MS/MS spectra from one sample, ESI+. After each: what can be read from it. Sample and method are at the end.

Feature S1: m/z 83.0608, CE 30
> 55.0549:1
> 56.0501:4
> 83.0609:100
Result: Ion formula C4H7N2+; adduct and structure open. May be an in-source fragment. (p = 0.98). Retention 5.2 min.
Peak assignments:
- 56.0501 = C3H6N+ (HCN lost)
- 83.0609 = C4H7N2+ (precursor)

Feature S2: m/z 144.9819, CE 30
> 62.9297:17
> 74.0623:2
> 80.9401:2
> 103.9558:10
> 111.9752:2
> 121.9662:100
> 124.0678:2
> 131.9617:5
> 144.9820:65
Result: Reads as inorganic or metal-containing ion. (p = 0.80). Retention 5.3 min.

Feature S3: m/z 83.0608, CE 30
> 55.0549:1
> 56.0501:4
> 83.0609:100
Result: Ion formula C4H7N2+; adduct and structure open. May be an in-source fragment. (p = 0.97). Retention 5.7 min.
Peak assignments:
- 56.0501 = C3H6N+ (HCN lost)
- 83.0609 = C4H7N2+ (precursor)

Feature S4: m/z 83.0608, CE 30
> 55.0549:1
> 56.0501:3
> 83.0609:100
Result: Ion formula C4H7N2+; adduct and structure open. May be an in-source fragment. (p = 0.97). Retention 6.3 min.
Peak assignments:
- 56.0501 = C3H6N+ (HCN lost)
- 83.0609 = C4H7N2+ (precursor)

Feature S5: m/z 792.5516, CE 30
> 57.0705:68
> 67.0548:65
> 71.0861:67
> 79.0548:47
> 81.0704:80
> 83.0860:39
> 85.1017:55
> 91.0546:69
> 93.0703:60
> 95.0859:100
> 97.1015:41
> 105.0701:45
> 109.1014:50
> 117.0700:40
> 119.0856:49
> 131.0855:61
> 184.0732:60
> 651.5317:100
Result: Ion formula C45H79NO8P+; adduct and structure open. Likely class: Glycerophospholipids. (p = 1.00). Retention 6.6 min.
Peak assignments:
- 57.0705 = C4H9+
- 67.0548 = C5H7+
- 71.0861 = C5H11+
- 79.0548 = C6H7+
- 81.0704 = C6H9+
- 83.0860 = C6H11+
- 85.1017 = C6H13+
- 91.0546 = C7H7+
- 93.0703 = C7H9+
- 95.0859 = C7H11+
- 97.1015 = C7H13+
- 105.0701 = C8H9+
- 109.1014 = C8H13+
- 117.0700 = C9H9+
- 119.0856 = C9H11+
- 131.0855 = C10H11+
- 184.0732 = C5H15NO4P+

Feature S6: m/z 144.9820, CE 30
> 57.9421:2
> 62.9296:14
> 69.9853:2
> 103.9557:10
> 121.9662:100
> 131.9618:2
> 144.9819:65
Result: Reads as inorganic or metal-containing ion. (p = 0.80). Retention 6.6 min.

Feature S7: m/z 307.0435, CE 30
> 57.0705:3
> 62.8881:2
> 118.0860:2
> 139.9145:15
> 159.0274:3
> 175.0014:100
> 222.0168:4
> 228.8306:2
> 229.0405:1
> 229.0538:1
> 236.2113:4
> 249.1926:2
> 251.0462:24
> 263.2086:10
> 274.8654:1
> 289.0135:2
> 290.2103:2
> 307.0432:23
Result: Tentatively Inosine, O=c1nc[nH]c2c1ncn2C1OC(CO)C(O)C1O (C10H12N4O5, [M+K]+). Another ion of the same compound would help confirm this. (p = 0.67). Retention 7.0 min.
Peak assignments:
- 175.0014 = C5H4KN4O+
- 307.0432 = C10H12KN4O5+ (precursor)

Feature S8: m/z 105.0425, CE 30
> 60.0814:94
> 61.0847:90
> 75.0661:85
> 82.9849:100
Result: Tentative composition C4H6N2Na+. Another ion of the same compound would help confirm this. Retention 7.0 min.

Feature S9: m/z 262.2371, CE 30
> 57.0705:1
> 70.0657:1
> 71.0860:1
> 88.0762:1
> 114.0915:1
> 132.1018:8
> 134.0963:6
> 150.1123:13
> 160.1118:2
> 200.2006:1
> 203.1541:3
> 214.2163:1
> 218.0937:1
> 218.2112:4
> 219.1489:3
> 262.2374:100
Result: Likely tris(2-hydroxyethyl)-octylazanium, CCCCCCCC[N+](CCO)(CCO)CCO (C14H32NO3, [M]+). (p = 0.77). Retention 7.0 min.
Ranked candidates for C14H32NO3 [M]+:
- 0.77 tris(2-hydroxyethyl)-octylazanium, CCCCCCCC[N+](CCO)(CCO)CCO
- 0.23 other
Peak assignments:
- 57.0705 = C4H9+
- 70.0657 = C4H8N+
- 71.0860 = C5H11+
- 88.0762 = C4H10NO+
- 114.0915 = C6H12NO+
- 132.1018 = C6H14NO2+
- 150.1123 = C6H16NO3+
- 200.2006 = C12H26NO+ (C2H6O2 lost)
- 214.2163 = C13H28NO+ (CH4O2 lost)
- 218.2112 = C12H28NO2+ (C2H4O lost)
- 262.2374 = C14H32NO3+ (precursor)

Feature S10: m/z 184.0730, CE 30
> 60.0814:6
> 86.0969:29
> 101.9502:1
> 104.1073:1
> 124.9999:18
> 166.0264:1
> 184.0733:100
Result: Ion formula C5H15NO4P+; adduct and structure open. (p = 1.00). Retention 7.4 min.
Ranked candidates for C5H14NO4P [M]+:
- 0.48 Phosphocholine, C[N+](C)(C)CCOP(=O)([O-])O
- 0.52 other
Peak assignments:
- 60.0814 = C3H10N+
- 86.0969 = C5H12N+ (H3PO4 lost)
- 124.9999 = C2H6O4P+ (C3H9N lost)
- 184.0733 = C5H15NO4P+ (precursor)

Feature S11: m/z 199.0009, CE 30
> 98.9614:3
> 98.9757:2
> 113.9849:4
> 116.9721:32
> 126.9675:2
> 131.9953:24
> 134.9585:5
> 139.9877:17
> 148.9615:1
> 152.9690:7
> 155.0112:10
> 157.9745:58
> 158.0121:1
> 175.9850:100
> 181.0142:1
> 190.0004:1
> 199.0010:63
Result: Reads as inorganic or metal-containing ion. (p = 0.80). Retention 7.4 min.

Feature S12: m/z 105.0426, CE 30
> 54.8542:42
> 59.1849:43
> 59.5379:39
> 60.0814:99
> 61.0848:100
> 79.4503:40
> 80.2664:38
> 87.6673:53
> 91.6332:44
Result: Tentative composition C4H6N2Na+. Another ion of the same compound would help confirm this. Some main peaks are unassigned, so the spectrum may be mixed. The spectrum may be mixed. Retention 7.7 min.

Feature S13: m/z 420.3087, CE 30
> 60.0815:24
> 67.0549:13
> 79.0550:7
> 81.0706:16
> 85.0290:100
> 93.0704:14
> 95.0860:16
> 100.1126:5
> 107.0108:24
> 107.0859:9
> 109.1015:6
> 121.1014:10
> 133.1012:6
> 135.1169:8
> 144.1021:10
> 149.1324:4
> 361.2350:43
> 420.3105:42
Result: Probably CAR 16:1, C23H43NO4, as [M+Na]+. Another ion of the same compound would help confirm this. (p = 0.88). Retention 7.8 min.
Peak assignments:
- 60.0815 = C3H10N+
- 67.0549 = C5H7+
- 79.0550 = C6H7+
- 81.0706 = C6H9+
- 85.0290 = C4H5O2+
- 93.0704 = C7H9+
- 95.0860 = C7H11+
- 100.1126 = C6H14N+
- 107.0108 = C4H4NaO2+
- 107.0859 = C8H11+
- 109.1015 = C8H13+
- 121.1014 = C9H13+
- 133.1012 = C10H13+
- 135.1169 = C10H15+
- 144.1021 = C7H14NO2+
- 149.1324 = C11H17+
- 361.2350 = C20H34NaO4+ (C3H9N lost)
- 420.3105 = C23H43NNaO4+ (precursor)

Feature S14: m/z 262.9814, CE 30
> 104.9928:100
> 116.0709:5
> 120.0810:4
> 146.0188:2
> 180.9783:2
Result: Formula candidates: C5H4N4O7P+ (score 0.11, explains 68%). Retention 8.0 min.

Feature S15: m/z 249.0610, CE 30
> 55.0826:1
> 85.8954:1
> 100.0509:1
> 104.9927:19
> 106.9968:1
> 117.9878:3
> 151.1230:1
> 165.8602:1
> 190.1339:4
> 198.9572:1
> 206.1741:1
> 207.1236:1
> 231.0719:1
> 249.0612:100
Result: Formula candidates: C10H9N4O4+ (score 0.17, explains 42%). Retention 8.6 min.

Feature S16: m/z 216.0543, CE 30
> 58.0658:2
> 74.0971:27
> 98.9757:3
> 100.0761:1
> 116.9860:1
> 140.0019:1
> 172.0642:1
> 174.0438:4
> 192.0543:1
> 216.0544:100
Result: Neutral losses: C2H2O to 174.0438. Fragments with one fitting formula: 74.0971 C4H12N+, 58.0658 C3H8N+. Retention 9.2 min.

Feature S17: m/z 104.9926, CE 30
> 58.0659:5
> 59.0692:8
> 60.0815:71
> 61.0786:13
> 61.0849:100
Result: Not annotated. The spectrum may be mixed. Retention 9.3 min.

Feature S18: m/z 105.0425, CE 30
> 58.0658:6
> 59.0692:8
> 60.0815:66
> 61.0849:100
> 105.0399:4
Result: Tentative composition C4H6N2Na+. Another ion of the same compound would help confirm this. The spectrum may be mixed. Retention 9.4 min.

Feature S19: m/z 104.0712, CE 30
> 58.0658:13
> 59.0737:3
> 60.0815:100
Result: C4H10NO2+; most likely C4H9NO2 as [M+H]+. No structure assigned. (p = 0.74) The spectrum may be mixed. Retention 9.7 min.
Peak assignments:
- 58.0658 = C3H8N+ (CH2O2 lost)
- 60.0815 = C3H10N+ (CO2 lost)

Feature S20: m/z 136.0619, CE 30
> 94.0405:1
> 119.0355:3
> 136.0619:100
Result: Ion formula C5H6N5+; adduct and structure open. (p = 1.00). Retention 9.8 min.
Peak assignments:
- 94.0405 = C4H4N3+ (CH2N2 lost)
- 119.0355 = C5H3N4+ (NH3 lost)
- 136.0619 = C5H6N5+ (precursor)

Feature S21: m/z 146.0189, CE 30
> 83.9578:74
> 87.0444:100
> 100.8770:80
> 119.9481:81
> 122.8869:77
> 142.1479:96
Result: Reads as inorganic or metal-containing ion. (p = 0.65). Retention 9.9 min.

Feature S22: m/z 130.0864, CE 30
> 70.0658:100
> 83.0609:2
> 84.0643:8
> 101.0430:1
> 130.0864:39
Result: C6H12NO2+; most likely C6H11NO2 as [M+H]+. No structure assigned. (p = 0.71). Retention 10.3 min.
Ranked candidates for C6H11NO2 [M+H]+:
- 0.26 Methyl D-prolinate, COC(=O)C1CCCN1
- 0.04 O=C(O)CC1CCCN1
- 0.70 other
Peak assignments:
- 70.0658 = C4H8N+ (C2H4O2 lost)
- 130.0864 = C6H12NO2+ (precursor)

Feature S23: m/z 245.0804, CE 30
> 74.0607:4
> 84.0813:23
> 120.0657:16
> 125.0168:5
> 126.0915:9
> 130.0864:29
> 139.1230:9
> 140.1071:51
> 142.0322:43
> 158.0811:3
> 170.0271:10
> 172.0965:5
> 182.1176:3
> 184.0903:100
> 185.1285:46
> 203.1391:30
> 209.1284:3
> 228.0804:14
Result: Fragments with one fitting formula: 130.0864 C6H12NO2+, 126.0915 C7H12NO+, 120.0657 C4H10NO3+, 84.0813 C5H10N+. Often a marker: 84.0813 (lysine or pipecolate immonium); isomers are possible. The spectrum may be mixed. Retention 10.3 min.

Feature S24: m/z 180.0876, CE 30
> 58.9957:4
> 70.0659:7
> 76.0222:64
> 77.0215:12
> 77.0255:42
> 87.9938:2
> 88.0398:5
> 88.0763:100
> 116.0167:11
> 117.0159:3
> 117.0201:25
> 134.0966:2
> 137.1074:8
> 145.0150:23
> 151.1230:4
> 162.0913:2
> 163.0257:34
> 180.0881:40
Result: Fragments with one fitting formula: 88.0763 C4H10NO+, 70.0659 C4H8N+. The spectrum may be mixed. Retention 10.7 min.

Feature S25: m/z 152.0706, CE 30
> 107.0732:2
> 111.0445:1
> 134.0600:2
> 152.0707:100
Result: C8H10NO2+; most likely C8H9NO2 as [M+H]+. No structure assigned. (p = 0.81). Retention 11.4 min.
Ranked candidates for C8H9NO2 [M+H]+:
- 0.06 2-(6-methyl-3-pyridinyl)acetic acid, Cc1ccc(CC(=O)O)cn1
- 0.04 3,7-dihydro-2H-pyrrolizine-1-carboxylic acid, O=C(O)C1=C2CC=CN2CC1
- 0.03 2-(4-methyl-3-pyridinyl)acetic acid, Cc1ccncc1CC(=O)O
- 0.87 other
Peak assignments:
- 107.0732 = C7H9N+•
- 111.0445 = C6H7O2+ (C2H3N lost)
- 134.0600 = C8H8NO+ (H2O lost)
- 152.0707 = C8H10NO2+ (precursor)

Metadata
Sample origin: Mus musculus
Mass spectrometer: Thermo Q Exactive HF-X Orbitrap
Extract: acetonitrile/methanol/water 4/4/2
Method: HILIC positive mode
Material: Liver
Genotype: hepatic Pptc7 knockout
Treatment: fasting 18 h
This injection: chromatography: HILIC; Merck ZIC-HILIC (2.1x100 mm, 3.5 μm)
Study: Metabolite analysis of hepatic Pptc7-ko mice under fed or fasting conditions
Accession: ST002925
